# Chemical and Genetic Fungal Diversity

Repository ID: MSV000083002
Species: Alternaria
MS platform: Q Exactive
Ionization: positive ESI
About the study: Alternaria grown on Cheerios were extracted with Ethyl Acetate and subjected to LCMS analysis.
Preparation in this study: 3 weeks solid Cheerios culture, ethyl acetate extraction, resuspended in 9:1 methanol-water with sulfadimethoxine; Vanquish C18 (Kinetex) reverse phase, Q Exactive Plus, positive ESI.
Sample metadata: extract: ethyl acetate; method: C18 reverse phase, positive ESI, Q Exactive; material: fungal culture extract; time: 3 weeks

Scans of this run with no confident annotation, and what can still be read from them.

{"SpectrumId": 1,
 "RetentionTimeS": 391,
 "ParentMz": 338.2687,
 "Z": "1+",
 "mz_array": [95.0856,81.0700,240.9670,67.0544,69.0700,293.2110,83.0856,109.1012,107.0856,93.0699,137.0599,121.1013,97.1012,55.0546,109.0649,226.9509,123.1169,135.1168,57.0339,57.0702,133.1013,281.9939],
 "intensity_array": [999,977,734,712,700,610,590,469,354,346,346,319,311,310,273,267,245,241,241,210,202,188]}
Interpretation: Neutral losses: C2H7N to 293.2110. By mass alone: 137.0599 C8H9O2+, 135.1168 C10H15+, 133.1013 C10H13+, 123.1169 C9H15+, 121.1013 C9H13+, 109.1012 C8H13+, 109.0649 C7H9O+, 107.0856 C8H11+, 97.1012 C7H13+, 95.0856 C7H11+, 93.0699 C7H9+, 83.0856 C6H11+, 81.0700 C6H9+, 69.0700 C5H9+, 67.0544 C5H7+, 57.0702 C4H9+, 57.0339 C3H5O+, 55.0546 C4H7+. Formula: undetermined. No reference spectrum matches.

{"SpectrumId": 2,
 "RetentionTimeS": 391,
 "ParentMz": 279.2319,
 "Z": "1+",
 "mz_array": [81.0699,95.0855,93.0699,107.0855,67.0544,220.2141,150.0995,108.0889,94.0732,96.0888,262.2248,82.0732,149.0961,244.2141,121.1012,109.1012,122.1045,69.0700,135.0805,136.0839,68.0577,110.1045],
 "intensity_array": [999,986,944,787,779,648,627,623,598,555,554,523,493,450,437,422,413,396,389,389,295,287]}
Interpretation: The ion is C18H31O2+. A better scan would help confirm this. Confidence 0.98.
Fragment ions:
  67.0544 = C5H7+
  69.0700 = C5H9+
  81.0699 = C6H9+
  93.0699 = C7H9+
  95.0855 = C7H11+
  107.0855 = C8H11+
  109.1012 = C8H13+
  121.1012 = C9H13+
  135.0805 = C9H11O+
  149.0961 = C10H13O+

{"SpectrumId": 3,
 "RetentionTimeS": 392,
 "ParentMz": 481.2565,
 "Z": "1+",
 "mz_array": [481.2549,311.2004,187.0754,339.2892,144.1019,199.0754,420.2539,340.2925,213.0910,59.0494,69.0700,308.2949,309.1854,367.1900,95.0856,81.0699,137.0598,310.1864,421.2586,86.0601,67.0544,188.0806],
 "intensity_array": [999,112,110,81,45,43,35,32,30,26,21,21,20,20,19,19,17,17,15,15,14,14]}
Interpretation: Likely formula C27H38O6 ([M+Na]+, ion C27H38NaO6+). This ion alone may not settle the call. Confidence 0.71.
Fragment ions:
  59.0494 = C3H7O+
  67.0544 = C5H7+
  69.0700 = C5H9+
  81.0699 = C6H9+
  95.0856 = C7H11+
  137.0598 = C8H9O2+
  187.0754 = C12H11O2+
  199.0754 = C13H11O2+
  213.0910 = C14H13O2+
  309.1854 = C21H25O2+
  311.2004 = C21H27O2+
  367.1900 = C23H27O4+
  481.2549 = C27H38NaO6+ precursor

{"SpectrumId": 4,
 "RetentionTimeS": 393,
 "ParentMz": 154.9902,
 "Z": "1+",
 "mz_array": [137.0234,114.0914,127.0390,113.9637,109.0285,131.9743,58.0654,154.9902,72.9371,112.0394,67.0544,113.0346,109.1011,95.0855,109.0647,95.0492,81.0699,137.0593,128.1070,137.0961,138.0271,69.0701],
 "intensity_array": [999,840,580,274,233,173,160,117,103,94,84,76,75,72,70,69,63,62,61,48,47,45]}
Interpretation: Probably not a sample metabolite as such: iron adduct ion, FeC4H7N2O+. A better scan would help confirm this. Confidence 0.91.

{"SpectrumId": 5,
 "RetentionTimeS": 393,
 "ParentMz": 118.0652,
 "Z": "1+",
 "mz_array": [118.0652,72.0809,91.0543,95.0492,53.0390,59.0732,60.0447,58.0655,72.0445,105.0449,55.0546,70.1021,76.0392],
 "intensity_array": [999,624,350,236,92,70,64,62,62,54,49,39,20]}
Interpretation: Ion formula probably C8H8N+.

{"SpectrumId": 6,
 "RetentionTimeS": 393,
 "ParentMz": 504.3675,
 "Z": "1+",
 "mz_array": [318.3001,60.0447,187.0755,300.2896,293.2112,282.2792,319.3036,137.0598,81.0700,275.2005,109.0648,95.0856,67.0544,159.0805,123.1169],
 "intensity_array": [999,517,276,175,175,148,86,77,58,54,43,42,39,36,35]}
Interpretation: Ion formula probably C30H50NO5+. Confidence 0.63.
Fragment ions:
  60.0447 = C2H6NO+
  81.0700 = C6H9+
  95.0856 = C7H11+
  109.0648 = C7H9O+
  137.0598 = C8H9O2+
  187.0755 = C12H11O2+
  275.2005 = C18H27O2+
  282.2792 = C18H36NO+
  293.2112 = C18H29O3+
  300.2896 = C18H38NO2+
  318.3001 = C18H40NO3+

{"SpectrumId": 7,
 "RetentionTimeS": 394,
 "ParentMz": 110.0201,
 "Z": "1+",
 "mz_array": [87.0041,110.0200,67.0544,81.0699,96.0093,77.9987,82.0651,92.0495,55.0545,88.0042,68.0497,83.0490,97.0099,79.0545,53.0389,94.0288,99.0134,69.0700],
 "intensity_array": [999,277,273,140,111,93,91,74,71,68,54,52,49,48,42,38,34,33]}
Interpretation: Probably not a sample metabolite as such: magnesium adduct ion, MgC2H4N3O+. A better scan would help confirm this. Confidence 0.89.

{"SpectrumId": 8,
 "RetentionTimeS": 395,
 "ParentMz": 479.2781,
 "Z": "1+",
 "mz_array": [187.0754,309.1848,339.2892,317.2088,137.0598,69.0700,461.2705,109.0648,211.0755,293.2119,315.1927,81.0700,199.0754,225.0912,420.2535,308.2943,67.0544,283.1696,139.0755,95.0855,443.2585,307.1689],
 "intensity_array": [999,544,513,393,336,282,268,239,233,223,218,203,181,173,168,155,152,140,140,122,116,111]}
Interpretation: Ion formula probably C30H39O5+. Confidence 0.63.
Fragment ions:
  67.0544 = C5H7+
  69.0700 = C5H9+
  81.0700 = C6H9+
  95.0855 = C7H11+
  109.0648 = C7H9O+
  137.0598 = C8H9O2+
  139.0755 = C8H11O2+
  187.0754 = C12H11O2+
  199.0754 = C13H11O2+
  211.0755 = C14H11O2+
  225.0912 = C15H13O2+
  283.1696 = C19H23O2+
  293.2119 = C18H29O3+
  307.1689 = C21H23O2+
  309.1848 = C21H25O2+
  443.2585 = C30H35O3+ (loss of 2 H2O)

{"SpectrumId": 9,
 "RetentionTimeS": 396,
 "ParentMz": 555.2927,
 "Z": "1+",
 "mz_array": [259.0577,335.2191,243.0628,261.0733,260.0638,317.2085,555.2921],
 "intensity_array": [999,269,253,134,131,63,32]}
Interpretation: Ion formula probably C30H44NaO8+. Confidence 0.61.
Fragment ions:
  243.0628 = C12H12NaO4+
  259.0577 = C12H12NaO5+
  261.0733 = C12H14NaO5+
  317.2085 = C18H30NaO3+
  335.2191 = C18H32NaO4+
  555.2921 = C30H44NaO8+ precursor

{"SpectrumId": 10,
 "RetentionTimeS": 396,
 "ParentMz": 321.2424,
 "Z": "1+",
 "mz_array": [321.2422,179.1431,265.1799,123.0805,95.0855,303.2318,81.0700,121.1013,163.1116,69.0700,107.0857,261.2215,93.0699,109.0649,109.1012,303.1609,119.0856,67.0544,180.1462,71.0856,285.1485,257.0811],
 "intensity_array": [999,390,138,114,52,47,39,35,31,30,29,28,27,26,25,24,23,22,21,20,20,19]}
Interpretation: Tentatively the lipid FA 20:4;O (C20H32O3, [M+H]+). Confidence 0.52.
Fragment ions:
  67.0544 = C5H7+
  69.0700 = C5H9+
  71.0856 = C5H11+
  81.0700 = C6H9+
  93.0699 = C7H9+
  95.0855 = C7H11+
  107.0857 = C8H11+
  109.0649 = C7H9O+
  109.1012 = C8H13+
  119.0856 = C9H11+
  121.1013 = C9H13+
  123.0805 = C8H11O+
  163.1116 = C11H15O+
  179.1431 = C12H19O+
  261.2215 = C18H29O+ (loss of C2H4O2)
  265.1799 = C16H25O3+ (loss of C4H8)
  303.2318 = C20H31O2+ (loss of H2O)
  321.2422 = C20H33O3+ precursor

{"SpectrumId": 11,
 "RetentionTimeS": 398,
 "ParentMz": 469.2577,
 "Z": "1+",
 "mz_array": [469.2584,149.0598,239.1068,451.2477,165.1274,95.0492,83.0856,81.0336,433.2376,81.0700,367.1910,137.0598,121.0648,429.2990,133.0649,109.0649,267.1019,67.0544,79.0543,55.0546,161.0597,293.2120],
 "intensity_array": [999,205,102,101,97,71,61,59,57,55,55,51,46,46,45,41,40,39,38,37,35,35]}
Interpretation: Ion formula probably C28H37O6+. Confidence 0.72.
Fragment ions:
  55.0546 = C4H7+
  67.0544 = C5H7+
  79.0543 = C6H7+
  81.0336 = C5H5O+
  81.0700 = C6H9+
  83.0856 = C6H11+
  95.0492 = C6H7O+
  109.0649 = C7H9O+
  121.0648 = C8H9O+
  133.0649 = C9H9O+
  137.0598 = C8H9O2+
  149.0598 = C9H9O2+
  161.0597 = C10H9O2+
  165.1274 = C11H17O+
  239.1068 = C16H15O2+
  267.1019 = C17H15O3+
  293.2120 = C18H29O3+
  367.1910 = C23H27O4+
  433.2376 = C28H33O4+ (loss of 2 H2O)
  451.2477 = C28H35O5+ (loss of H2O)
  469.2584 = C28H37O6+ precursor

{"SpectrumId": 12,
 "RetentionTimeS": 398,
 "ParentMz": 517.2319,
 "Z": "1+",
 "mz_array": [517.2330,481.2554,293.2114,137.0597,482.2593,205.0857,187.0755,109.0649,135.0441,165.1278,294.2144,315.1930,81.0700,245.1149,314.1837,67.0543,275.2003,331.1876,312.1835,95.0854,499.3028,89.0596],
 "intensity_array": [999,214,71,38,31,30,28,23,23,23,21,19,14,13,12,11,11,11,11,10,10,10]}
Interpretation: Likely formula C27H39ClO6 ([M+Na]+, ion C27H39ClNaO6+). A better scan would help confirm this. Confidence 0.81.
Fragment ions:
  67.0543 = C5H7+
  81.0700 = C6H9+
  95.0854 = C7H11+
  109.0649 = C7H9O+
  135.0441 = C8H7O2+
  137.0597 = C8H9O2+
  165.1278 = C11H17O+
  187.0755 = C12H11O2+
  205.0857 = C12H13O3+
  245.1149 = C13H18NaO3+
  275.2003 = C18H27O2+
  293.2114 = C18H29O3+
  315.1930 = C18H28NaO3+
  331.1876 = C18H28NaO4+
  481.2554 = C27H38NaO6+ (loss of HCl)
  517.2330 = C27H39ClNaO6+ precursor

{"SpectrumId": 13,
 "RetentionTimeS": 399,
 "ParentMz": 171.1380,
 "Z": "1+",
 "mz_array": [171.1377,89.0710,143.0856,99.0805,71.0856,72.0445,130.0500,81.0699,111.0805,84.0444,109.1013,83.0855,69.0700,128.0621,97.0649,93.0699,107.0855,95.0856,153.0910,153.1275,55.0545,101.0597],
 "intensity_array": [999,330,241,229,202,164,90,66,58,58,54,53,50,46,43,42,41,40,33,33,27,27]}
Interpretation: Likely formula C10H18O2 ([M+H]+, ion C10H19O2+).

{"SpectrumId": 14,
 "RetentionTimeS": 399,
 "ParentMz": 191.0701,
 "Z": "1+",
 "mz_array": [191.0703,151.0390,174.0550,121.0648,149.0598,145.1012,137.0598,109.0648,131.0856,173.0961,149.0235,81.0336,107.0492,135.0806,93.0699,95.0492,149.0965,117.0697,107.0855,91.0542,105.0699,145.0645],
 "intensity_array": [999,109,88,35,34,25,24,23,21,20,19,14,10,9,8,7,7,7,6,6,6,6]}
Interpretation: Ion formula probably C11H11O3+. Confidence 0.66.
Fragment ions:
  81.0336 = C5H5O+
  91.0542 = C7H7+
  93.0699 = C7H9+ (loss of C4H2O3)
  95.0492 = C6H7O+ (loss of C5H4O2)
  105.0699 = C8H9+ (loss of C3H2O3)
  107.0492 = C7H7O+ (loss of C4H4O2)
  107.0855 = C8H11+ (loss of C3O3)
  109.0648 = C7H9O+ (loss of C4H2O2)
  117.0697 = C9H9+ (loss of C2H2O3)
  121.0648 = C8H9O+ (loss of C3H2O2)
  135.0806 = C9H11O+ (loss of C2O2)
  137.0598 = C8H9O2+ (loss of C3H2O)
  145.0645 = C10H9O+ (loss of CH2O2)
  149.0235 = C8H5O3+ (loss of C3H6)
  149.0598 = C9H9O2+ (loss of C2H2O)
  151.0390 = C8H7O3+ (loss of C3H4)
  191.0703 = C11H11O3+ precursor

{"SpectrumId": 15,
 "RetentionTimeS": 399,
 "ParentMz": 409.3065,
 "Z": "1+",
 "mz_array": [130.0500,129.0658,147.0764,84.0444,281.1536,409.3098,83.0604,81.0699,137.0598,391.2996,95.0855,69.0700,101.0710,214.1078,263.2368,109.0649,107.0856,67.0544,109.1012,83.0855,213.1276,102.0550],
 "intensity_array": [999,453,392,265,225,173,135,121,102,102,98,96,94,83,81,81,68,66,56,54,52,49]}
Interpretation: Tentatively the lipid FA 18:2 amide of glutamine (C23H40N2O4, [M+H]+). Confidence 0.52.
Fragment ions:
  67.0544 = C5H7+
  69.0700 = C5H9+
  81.0699 = C6H9+
  83.0604 = C4H7N2+
  83.0855 = C6H11+
  84.0444 = C4H6NO+
  95.0855 = C7H11+
  101.0710 = C4H9N2O+
  102.0550 = C4H8NO2+
  107.0856 = C8H11+
  109.0649 = C7H9O+
  109.1012 = C8H13+
  129.0658 = C5H9N2O2+
  130.0500 = C5H8NO3+
  137.0598 = C8H9O2+
  147.0764 = C5H11N2O3+
  213.1276 = C15H17O+
  214.1078 = C10H16NO4+
  263.2368 = C18H31O+
  409.3098 = C23H41N2O4+ precursor

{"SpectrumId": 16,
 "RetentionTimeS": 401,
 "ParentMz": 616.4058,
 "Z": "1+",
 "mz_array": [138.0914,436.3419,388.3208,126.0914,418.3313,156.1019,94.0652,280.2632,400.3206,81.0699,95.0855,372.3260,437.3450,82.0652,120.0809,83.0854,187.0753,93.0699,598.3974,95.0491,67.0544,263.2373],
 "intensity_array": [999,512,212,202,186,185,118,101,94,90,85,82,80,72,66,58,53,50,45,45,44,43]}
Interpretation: Likely formula C32H57NO10 ([M+H]+, ion C32H58NO10+). Confidence 0.89.
Fragment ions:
  67.0544 = C5H7+
  81.0699 = C6H9+
  82.0652 = C5H8N+
  83.0854 = C6H11+
  93.0699 = C7H9+
  94.0652 = C6H8N+
  95.0491 = C6H7O+
  95.0855 = C7H11+
  120.0809 = C8H10N+
  126.0914 = C7H12NO+
  138.0914 = C8H12NO+
  156.1019 = C8H14NO2+
  187.0753 = C12H11O2+
  263.2373 = C18H31O+
  280.2632 = C18H34NO+
  372.3260 = C25H42NO+
  388.3208 = C25H42NO2+
  418.3313 = C26H44NO3+
  436.3419 = C26H46NO4+

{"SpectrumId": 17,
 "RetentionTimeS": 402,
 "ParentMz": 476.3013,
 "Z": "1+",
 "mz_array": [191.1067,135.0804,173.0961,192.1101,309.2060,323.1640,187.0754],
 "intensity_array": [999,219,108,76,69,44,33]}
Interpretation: [M+NH4]+ of C27H38O6, probably CCCCOCCOCC(O)COc1ccc(C(C)(C)c2ccc(OCC3CO3)cc2)cc1. Confidence 0.78.
Candidates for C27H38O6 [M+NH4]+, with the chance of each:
  CCCCOCCOCC(O)COc1ccc(C(C)(C)c2ccc(OCC3CO3)cc2)cc1, p=0.78
  something else, p=0.22
Fragment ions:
  135.0804 = C9H11O+
  173.0961 = C12H13O+
  191.1067 = C12H15O2+ (*C(C)(C)c1ccc(OCC2CO2)cc1)
  309.2060 = C18H29O4+ (*C(C)(C)c1ccc(OCC(O)COCCOCCCC)cc1)

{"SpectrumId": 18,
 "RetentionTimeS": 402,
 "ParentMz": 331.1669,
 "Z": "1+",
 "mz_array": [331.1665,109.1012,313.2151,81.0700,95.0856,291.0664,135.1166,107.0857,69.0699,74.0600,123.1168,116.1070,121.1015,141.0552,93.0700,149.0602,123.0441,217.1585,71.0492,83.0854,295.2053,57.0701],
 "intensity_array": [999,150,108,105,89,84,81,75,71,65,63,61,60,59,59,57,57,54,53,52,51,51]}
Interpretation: Ion formula probably C18H28KO3+. This ion alone may not settle the call. Confidence 0.90.
Fragment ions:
  57.0701 = C4H9+
  69.0699 = C5H9+
  71.0492 = C4H7O+
  81.0700 = C6H9+
  83.0854 = C6H11+
  93.0700 = C7H9+
  95.0856 = C7H11+
  107.0857 = C8H11+
  109.1012 = C8H13+
  121.1015 = C9H13+
  123.0441 = C7H7O2+
  123.1168 = C9H15+
  135.1166 = C10H15+
  141.0552 = C7H9O3+
  149.0602 = C9H9O2+
  217.1585 = C15H21O+
  331.1665 = C18H28KO3+ precursor

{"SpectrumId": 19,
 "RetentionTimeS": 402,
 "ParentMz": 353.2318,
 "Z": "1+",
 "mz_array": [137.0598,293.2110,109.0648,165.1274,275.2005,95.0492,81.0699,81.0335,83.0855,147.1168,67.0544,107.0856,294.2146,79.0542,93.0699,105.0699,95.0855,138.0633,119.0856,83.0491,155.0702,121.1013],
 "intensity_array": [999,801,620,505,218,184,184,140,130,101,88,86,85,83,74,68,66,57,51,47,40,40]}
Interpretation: Likely formula C20H32O5 ([M+H]+, ion C20H33O5+). Confidence 0.84.
Fragment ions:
  67.0544 = C5H7+
  79.0542 = C6H7+
  81.0335 = C5H5O+
  81.0699 = C6H9+
  83.0491 = C5H7O+
  83.0855 = C6H11+
  93.0699 = C7H9+
  95.0492 = C6H7O+
  95.0855 = C7H11+
  105.0699 = C8H9+
  107.0856 = C8H11+
  109.0648 = C7H9O+
  119.0856 = C9H11+
  121.1013 = C9H13+
  137.0598 = C8H9O2+
  147.1168 = C11H15+
  155.0702 = C8H11O3+
  165.1274 = C11H17O+
  275.2005 = C18H27O2+ (loss of C2H6O3)
  293.2110 = C18H29O3+ (loss of C2H4O2)

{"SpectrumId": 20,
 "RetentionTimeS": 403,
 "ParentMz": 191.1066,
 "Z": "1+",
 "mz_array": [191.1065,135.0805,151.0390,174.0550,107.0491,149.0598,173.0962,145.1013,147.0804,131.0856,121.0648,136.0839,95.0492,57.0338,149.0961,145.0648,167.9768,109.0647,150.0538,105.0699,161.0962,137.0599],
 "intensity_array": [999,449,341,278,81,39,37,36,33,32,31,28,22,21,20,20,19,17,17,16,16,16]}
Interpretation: The ion is C12H15O2+.

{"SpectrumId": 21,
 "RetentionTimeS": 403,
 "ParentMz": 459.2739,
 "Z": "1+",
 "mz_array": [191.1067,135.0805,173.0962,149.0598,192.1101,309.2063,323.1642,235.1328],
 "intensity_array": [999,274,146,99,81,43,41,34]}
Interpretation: [M+H]+ of C27H38O6, probably CCCCOCCOCC(O)COc1ccc(C(C)(C)c2ccc(OCC3CO3)cc2)cc1. Confidence 0.71.
Candidates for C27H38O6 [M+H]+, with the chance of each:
  CCCCOCCOCC(O)COc1ccc(C(C)(C)c2ccc(OCC3CO3)cc2)cc1, p=0.71
  something else, p=0.29
Fragment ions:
  135.0805 = C9H11O+
  149.0598 = C9H9O2+ (*c1ccc(OCC2CO2)cc1)
  173.0962 = C12H13O+
  191.1067 = C12H15O2+ (*C(C)(C)c1ccc(OCC2CO2)cc1)
  309.2063 = C18H29O4+ (*C(C)(C)c1ccc(OCC(O)COCCOCCCC)cc1)

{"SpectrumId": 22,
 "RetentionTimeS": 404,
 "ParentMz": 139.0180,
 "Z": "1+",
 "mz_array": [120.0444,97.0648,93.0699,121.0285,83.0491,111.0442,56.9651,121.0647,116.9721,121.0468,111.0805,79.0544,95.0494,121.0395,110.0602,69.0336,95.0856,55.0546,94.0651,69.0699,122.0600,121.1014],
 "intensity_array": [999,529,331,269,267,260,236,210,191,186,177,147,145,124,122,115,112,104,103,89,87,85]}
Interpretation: Probably not a sample metabolite as such: calcium adduct ion, CaC4H7N2O+. A better scan would help confirm this. Confidence 0.77.
